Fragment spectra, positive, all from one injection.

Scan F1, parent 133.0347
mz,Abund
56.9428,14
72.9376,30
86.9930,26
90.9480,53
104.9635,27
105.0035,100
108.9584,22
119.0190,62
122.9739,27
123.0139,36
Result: Probably not a sample metabolite as such: magnesium adduct ion, MgC3H9O4+. Elutes at 664 s.

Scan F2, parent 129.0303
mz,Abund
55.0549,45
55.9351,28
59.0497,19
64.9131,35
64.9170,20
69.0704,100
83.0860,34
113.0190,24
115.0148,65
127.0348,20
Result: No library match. Formula: undetermined. Elutes at 668 s.

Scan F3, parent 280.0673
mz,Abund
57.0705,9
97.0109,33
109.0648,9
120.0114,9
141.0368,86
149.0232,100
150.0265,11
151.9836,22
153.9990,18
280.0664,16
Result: Best ion formula, uncertain: C10H18NO4S2+. Elutes at 672 s.

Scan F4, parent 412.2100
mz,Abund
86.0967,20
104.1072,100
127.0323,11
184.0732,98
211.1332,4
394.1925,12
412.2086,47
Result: A weak lead: LPC 9:1;O, C17H34NO8P, [M+H]+. Elutes at 673 s.

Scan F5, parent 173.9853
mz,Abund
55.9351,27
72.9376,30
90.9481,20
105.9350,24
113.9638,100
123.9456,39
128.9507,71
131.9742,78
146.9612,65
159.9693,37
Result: Reads as inorganic or metal-containing ion. Elutes at 675 s.

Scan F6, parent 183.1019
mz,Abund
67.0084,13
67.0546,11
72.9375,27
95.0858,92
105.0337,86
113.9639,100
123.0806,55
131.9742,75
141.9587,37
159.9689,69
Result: Composition C10H15O3+; not identified further. Much of the strong signal is not assigned to this ion. Elutes at 676 s.

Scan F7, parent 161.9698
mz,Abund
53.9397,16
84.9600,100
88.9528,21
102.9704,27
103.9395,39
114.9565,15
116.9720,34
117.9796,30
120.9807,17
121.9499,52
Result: Reads as inorganic or metal-containing ion. Elutes at 676 s.

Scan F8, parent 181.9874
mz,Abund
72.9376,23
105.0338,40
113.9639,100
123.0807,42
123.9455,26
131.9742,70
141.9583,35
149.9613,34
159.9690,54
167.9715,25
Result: Reads as inorganic or metal-containing ion. Elutes at 682 s.

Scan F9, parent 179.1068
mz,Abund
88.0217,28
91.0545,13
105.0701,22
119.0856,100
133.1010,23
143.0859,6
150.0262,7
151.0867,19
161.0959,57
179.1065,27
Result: Likely formula C11H14O2 ([M+H]+, ion C11H15O2+). Elutes at 690 s.

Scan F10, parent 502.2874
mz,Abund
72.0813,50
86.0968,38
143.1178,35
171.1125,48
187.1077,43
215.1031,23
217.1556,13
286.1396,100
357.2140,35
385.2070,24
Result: Best ion formula, uncertain: C22H40N5O8+. This spectrum alone may not be enough to confirm it. Elutes at 693 s.

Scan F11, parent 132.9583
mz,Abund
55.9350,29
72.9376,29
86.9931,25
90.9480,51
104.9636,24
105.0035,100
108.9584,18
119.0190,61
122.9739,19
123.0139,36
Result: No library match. Formula: undetermined. Losses from the precursor: CO to 104.9636, C2H2O to 90.9480, C2H4O2 to 72.9376. Elutes at 695 s.

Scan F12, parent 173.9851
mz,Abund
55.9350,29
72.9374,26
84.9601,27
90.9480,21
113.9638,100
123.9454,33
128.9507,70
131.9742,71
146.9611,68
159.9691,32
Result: Reads as inorganic or metal-containing ion. Elutes at 702 s.

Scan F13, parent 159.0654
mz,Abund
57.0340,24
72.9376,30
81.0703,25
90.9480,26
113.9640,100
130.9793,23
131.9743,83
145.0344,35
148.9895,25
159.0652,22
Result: Best ion formula, uncertain: C7H11O4+. A better scan would help confirm this. Much of the strong signal is not assigned to this ion. Elutes at 704 s.

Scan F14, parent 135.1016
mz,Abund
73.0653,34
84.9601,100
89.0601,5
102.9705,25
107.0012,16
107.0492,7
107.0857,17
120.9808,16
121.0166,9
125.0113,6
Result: Composition C6H15O3+; not identified further. Much of the strong signal is not assigned to this ion. Elutes at 716 s.

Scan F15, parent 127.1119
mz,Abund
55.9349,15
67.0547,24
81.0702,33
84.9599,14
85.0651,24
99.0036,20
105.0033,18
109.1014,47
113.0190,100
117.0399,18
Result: Likely formula C8H14O ([M+H]+, ion C8H15O+). Much of the strong signal is not assigned to this ion. Elutes at 723 s.

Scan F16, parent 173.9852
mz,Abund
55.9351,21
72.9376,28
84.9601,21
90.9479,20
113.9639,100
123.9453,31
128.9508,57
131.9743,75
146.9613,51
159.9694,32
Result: Reads as inorganic or metal-containing ion. Elutes at 729 s.

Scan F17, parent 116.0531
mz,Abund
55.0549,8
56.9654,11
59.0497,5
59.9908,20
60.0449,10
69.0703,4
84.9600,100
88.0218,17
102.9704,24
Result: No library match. Formula: undetermined. Losses from the precursor: C2H4 to 88.0218, C4H8 to 59.9908. Small ions: 55.0549 C4H7+. Elutes at 733 s.

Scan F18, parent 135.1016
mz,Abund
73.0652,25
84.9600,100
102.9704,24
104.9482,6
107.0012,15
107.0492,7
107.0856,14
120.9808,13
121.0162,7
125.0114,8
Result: Composition C6H15O3+; not identified further. Much of the strong signal is not assigned to this ion. Elutes at 737 s.

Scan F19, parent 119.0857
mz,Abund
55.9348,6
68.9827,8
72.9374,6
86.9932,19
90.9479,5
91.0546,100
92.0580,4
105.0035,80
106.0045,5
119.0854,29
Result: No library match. Formula: undetermined. Losses from the precursor: C2H4 to 91.0546. Small ions: 91.0546 C7H7+. Elutes at 739 s.

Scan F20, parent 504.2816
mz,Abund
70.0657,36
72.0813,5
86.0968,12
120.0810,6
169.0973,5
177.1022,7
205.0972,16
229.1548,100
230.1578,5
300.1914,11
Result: Best ion formula, uncertain: C25H38N5O6+. Elutes at 740 s.
Ranked candidates for C25H37N5O6 [M+H]+: CCC(C)C(NC(=O)C1CCCN1C(=O)C(Cc1ccccc1)NC(=O)C(N)CCC(N)=O)C(=O)O (in silico) (5%) | CCC(C)C(NC(=O)C1CCCN1C(=O)C(CCC(N)=O)NC(=O)C(N)Cc1ccccc1)C(=O)O (in silico) (4%) | CC(C)CC(NC(=O)C1CCCN1C(=O)C(Cc1ccccc1)NC(=O)C(N)CCC(N)=O)C(=O)O (in silico) (3%) | other (88%)

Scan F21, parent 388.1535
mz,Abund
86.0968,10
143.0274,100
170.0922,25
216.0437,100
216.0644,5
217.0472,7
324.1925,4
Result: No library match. Formula candidates: C16H26N3O6S+ (score 0.48, explains 85%). Small ions: 170.0922 C7H12N3O2+, 86.0968 C5H12N+. Elutes at 741 s.

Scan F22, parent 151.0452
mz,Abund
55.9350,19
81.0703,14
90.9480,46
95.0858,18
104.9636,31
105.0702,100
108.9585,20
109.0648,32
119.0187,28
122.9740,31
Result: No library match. Formula: undetermined. Losses from the precursor: CH4O to 119.0187. Small ions: 105.0702 C8H9+. Elutes at 742 s.

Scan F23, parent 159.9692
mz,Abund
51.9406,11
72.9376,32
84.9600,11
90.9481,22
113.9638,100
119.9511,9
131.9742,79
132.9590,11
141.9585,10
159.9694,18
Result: Reads as inorganic or metal-containing ion. Elutes at 746 s.

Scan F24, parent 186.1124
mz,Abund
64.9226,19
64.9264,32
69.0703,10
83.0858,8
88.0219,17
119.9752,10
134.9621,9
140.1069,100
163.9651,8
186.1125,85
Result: Best ion formula, uncertain: C9H16NO3+. This spectrum alone may not be enough to confirm it. Elutes at 746 s.

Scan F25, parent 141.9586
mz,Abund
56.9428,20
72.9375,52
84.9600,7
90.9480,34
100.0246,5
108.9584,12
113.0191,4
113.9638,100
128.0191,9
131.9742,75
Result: Probably not a sample metabolite as such: iron adduct ion, FeC3H4NO2+. Elutes at 747 s.

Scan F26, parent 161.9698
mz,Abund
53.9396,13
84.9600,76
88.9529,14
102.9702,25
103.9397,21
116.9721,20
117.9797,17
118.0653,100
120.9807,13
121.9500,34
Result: Reads as inorganic or metal-containing ion. Elutes at 748 s.

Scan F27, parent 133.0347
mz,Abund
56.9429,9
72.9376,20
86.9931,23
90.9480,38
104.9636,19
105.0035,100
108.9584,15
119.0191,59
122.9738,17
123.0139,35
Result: Probably not a sample metabolite as such: magnesium adduct ion, MgC3H9O4+. Elutes at 752 s.

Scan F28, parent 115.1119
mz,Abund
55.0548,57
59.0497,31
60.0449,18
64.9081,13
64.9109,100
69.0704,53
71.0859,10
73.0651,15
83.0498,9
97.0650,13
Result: Best ion formula, uncertain: C7H15O+. This spectrum alone may not be enough to confirm it. Elutes at 756 s.
Ranked candidates for C7H14O [M+H]+: 3-Methylhexanal, CCCC(C)CC=O (11%) | 4-methyl-2-hexanone, CCC(C)CC(C)=O (6%) | Heptanal, CCCCCCC=O (5%) | 5-Methyl-2-hexanone, CC(=O)CCC(C)C (4%) | heptan-2-one, CCCCCC(C)=O (4%) | other (70%)

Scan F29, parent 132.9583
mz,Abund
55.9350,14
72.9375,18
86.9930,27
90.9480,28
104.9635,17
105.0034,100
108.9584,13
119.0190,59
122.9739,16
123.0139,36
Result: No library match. Formula: undetermined. Losses from the precursor: CO to 104.9635, C2H2O to 90.9480, C2H4O2 to 72.9375. Elutes at 756 s.

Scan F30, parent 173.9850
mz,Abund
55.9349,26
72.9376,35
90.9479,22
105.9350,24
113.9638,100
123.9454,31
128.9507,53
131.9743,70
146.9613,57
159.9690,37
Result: Reads as inorganic or metal-containing ion. Elutes at 758 s.

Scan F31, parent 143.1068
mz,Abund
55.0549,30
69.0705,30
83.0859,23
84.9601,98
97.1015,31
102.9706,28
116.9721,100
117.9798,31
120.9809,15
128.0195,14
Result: Likely formula C8H14O2 ([M+H]+, ion C8H15O2+). Much of the strong signal is not assigned to this ion. Elutes at 765 s.

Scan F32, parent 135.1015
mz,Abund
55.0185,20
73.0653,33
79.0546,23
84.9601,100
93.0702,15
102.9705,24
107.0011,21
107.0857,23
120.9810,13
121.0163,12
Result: Composition C6H15O3+; not identified further. Much of the strong signal is not assigned to this ion. Elutes at 767 s.

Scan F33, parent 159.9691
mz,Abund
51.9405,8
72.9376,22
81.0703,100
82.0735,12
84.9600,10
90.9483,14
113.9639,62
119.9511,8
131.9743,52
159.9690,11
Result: Probably not a sample metabolite as such: iron adduct ion, FeC3H6NO3+. Elutes at 774 s.

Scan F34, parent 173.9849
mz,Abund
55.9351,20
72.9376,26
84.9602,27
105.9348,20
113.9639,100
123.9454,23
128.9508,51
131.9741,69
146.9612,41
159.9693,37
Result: Reads as inorganic or metal-containing ion. Elutes at 778 s.

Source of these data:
Organism: Pavona decussata
Mass spectrometer: ThermoTM Q-ExactiveTM mass spectrometer
Preparation in this study: Coral metabolite extracts analysed by UPLC coupled to quadrupole-Orbitrap mass spectrometry (Q Exactive).
Material: coral
Dataset: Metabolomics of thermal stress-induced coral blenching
